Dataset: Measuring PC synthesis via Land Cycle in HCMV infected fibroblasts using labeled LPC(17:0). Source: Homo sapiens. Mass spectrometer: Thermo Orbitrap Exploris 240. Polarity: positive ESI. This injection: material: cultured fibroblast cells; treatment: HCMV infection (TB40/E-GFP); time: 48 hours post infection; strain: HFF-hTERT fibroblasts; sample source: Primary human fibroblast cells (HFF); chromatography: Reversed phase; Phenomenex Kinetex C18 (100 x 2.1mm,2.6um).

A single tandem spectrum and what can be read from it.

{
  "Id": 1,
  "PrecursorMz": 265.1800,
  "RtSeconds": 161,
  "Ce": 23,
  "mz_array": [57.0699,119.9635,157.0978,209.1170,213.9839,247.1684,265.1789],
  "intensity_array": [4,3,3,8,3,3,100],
  "assignment": ["C4H9+","","","C12H17O3+ loss of C4H8","","C16H23O2+ loss of H2O","C16H25O3+ precursor"]
}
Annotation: Tentative composition C16H25O3+. The spectrum may be mixed.
Chance of each structure for C16H24O3 [M+H]+: 0.14 Methyl 3,5-di-tert-butyl-4-hydroxybenzoate, COC(=O)c1cc(C(C)(C)C)c(O)c(C(C)(C)C)c1 | 0.03 CC(=O)c1c(O)c(C(C)(C)C)cc(C(C)(C)C)c1O | 0.03 CCC(=O)C(=CC1=CCCCC1)C(=O)OCC(C)C | 0.80 none of these
